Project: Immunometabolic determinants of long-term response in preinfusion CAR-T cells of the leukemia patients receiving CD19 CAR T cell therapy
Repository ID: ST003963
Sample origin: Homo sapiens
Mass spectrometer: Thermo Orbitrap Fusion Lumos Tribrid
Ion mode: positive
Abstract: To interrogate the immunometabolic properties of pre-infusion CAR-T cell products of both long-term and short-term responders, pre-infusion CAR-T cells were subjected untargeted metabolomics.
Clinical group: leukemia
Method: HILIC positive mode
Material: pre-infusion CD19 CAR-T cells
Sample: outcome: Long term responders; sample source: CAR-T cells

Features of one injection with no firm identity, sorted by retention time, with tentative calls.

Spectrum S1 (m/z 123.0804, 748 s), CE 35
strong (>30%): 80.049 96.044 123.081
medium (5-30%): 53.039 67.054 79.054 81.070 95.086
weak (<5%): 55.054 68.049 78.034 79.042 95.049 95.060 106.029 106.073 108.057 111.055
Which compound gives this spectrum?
Tentative composition C8H11O+. This spectrum alone may not be enough to confirm it. The spectrum may be mixed.

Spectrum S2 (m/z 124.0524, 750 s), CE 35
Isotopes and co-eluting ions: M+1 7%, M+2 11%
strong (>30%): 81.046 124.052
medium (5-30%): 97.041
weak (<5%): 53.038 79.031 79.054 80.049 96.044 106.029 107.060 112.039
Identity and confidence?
Mass differences fit HCN to 97.041, HNCO to 81.046. Fragments with one fitting formula: 96.044 C5H6NO+, 80.049 C5H6N+, 79.054 C6H7+, 53.038 C4H5+. Candidate ion formulas, none certain: C3H11NO2P+ (51% of fragment height).

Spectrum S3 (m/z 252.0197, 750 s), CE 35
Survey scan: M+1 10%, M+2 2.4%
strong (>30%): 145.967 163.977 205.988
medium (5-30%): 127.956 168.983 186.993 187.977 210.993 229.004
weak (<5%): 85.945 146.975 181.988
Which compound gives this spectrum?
Reads as inorganic or metal-containing ion. Confidence 0.80.

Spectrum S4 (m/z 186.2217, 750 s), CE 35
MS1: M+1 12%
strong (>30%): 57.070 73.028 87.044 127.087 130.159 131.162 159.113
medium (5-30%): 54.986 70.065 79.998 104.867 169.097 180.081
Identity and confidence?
Ion formula C12H28N+; adduct and structure open. Much of the strong signal is not assigned to this ion.

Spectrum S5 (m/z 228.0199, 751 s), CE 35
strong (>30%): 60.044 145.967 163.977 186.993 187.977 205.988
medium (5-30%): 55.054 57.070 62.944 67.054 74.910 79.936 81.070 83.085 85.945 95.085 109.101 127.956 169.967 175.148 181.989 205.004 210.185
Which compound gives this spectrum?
Reads as inorganic or metal-containing ion. This scan alone may not settle the call. Confidence 0.78. The spectrum may be mixed.

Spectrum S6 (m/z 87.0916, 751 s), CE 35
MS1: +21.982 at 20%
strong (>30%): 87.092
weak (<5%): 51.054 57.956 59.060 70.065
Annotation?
C4H11N2+; most likely C4H10N2 as [M+H]+. No structure assigned. Confidence 0.89.
Assigned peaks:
- 59.060: C2H7N2+ loss of C2H4
- 70.065: C4H8N+ loss of NH3
- 87.092: C4H11N2+ (precursor)
Structure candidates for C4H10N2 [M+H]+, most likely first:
- 2-methylcyclopropane-1,1-diamine, CC1CC1(N)N, p=0.38
- 1,3-dimethylaziridin-2-amine, CC1C(N)N1C, p=0.12
- N,3-dimethylaziridin-2-amine, CNC1NC1C, p=0.06
- something else, p=0.44

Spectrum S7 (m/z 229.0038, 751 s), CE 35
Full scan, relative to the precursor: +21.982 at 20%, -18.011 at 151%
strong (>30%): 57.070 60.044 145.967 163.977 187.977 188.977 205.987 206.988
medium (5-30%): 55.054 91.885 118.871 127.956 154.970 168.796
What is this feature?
Reads as inorganic or metal-containing ion. This scan alone may not settle the call. Confidence 0.78.

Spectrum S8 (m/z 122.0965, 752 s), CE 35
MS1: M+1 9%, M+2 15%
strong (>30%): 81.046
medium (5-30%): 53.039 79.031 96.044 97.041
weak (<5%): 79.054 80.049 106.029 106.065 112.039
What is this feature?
Ion formula C8H12N+; adduct and structure open. This scan alone may not settle the call. Much of the strong signal is not assigned to this ion.

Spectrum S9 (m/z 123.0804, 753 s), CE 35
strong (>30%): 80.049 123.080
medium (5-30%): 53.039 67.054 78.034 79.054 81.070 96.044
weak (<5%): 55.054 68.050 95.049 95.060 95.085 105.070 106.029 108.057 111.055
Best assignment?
Tentative composition C8H11O+. This spectrum alone may not be enough to confirm it. The spectrum may be mixed.

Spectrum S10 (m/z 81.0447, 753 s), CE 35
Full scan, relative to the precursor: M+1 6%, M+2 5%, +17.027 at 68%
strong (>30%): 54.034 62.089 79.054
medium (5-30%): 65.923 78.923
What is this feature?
C4H5N2+; most likely C4H4N2 as [M+H]+. No structure assigned.

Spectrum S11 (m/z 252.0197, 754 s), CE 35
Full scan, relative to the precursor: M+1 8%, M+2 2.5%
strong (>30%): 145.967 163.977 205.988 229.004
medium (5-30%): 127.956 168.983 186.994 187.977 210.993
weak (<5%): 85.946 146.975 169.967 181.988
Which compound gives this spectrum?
Reads as inorganic or metal-containing ion. Confidence 0.80.

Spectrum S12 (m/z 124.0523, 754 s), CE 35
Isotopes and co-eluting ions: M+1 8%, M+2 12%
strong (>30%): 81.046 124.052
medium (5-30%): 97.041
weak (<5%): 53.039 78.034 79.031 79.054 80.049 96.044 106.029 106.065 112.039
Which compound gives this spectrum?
Mass differences fit HCN to 97.041, HNCO to 81.046. Fragments with one fitting formula: 96.044 C5H6NO+, 80.049 C5H6N+, 53.039 C4H5+. Candidate ion formulas, none certain: C3H11NO2P+ (60% of fragment height).

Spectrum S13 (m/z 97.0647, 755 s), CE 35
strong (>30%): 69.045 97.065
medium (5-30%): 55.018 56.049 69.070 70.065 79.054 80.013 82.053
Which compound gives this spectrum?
Fragments with one fitting formula: 79.054 C6H7+, 69.070 C5H9+, 69.045 C3H5N2+, 56.049 C3H6N+, 55.018 C3H3O+. The spectrum may be mixed.

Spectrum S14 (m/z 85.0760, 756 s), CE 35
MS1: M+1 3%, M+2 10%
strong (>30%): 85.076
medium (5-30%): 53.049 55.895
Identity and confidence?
Ion formula C4H9N2+; adduct and structure open. This scan alone may not settle the call.

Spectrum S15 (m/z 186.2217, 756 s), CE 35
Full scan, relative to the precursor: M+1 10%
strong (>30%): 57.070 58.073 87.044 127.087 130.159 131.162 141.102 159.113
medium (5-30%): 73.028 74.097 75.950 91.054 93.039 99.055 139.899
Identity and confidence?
Ion formula C12H28N+; adduct and structure open. Much of the strong signal is not assigned to this ion.

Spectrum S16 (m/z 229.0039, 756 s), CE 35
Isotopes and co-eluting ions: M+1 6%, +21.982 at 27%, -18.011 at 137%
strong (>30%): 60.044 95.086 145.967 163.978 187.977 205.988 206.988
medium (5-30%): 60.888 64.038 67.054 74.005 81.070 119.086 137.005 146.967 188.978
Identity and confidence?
Reads as inorganic or metal-containing ion. This scan alone may not settle the call. Confidence 0.78.
